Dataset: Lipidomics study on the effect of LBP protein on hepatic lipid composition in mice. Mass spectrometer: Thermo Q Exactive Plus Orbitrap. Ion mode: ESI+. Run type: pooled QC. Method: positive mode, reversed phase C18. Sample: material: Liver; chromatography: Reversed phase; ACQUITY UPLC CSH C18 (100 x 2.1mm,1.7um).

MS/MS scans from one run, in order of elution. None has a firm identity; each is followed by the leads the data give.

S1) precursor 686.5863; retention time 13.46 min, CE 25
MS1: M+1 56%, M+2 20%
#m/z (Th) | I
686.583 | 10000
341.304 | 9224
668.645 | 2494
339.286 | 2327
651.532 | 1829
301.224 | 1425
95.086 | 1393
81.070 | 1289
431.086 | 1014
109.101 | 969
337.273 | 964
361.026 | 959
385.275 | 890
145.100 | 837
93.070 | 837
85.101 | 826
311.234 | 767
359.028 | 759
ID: Fragments with one fitting formula: 109.101 C8H13+, 95.086 C7H11+, 93.070 C7H9+, 85.101 C6H13+, 81.070 C6H9+.

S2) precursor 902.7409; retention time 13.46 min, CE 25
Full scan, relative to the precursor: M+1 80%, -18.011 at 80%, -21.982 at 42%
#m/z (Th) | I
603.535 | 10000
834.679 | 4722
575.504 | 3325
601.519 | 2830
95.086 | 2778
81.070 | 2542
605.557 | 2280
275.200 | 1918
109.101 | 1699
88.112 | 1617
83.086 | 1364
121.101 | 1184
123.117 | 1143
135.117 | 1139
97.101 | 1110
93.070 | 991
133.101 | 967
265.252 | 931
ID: Tentative composition C55H100NO8+.
Peaks:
81.070: C6H9+
83.086: C6H11+
93.070: C7H9+
95.086: C7H11+
97.101: C7H13+
109.101: C8H13+
121.101: C9H13+
123.117: C9H15+
133.101: C10H13+
135.117: C10H15+
265.252: C18H33O+
275.200: C18H27O2+
575.504: C37H67O4+
601.519: C39H69O4+
603.535: C39H71O4+
834.679: C54H90O6+•

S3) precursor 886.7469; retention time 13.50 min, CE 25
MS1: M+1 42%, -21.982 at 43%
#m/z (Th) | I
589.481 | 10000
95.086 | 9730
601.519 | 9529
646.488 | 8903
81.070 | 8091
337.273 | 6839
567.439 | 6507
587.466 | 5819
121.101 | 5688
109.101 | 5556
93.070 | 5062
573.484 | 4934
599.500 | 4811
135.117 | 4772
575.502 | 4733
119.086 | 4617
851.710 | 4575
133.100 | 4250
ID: The ion is C55H100NO7+. Class: Glycerolipids. Confidence 0.95.
Peaks:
81.070: C6H9+
93.070: C7H9+
95.086: C7H11+
109.101: C8H13+
119.086: C9H11+
121.101: C9H13+
133.100: C10H13+
135.117: C10H15+
575.502: C37H67O4+
587.466: C37H63O5+
601.519: C39H69O4+
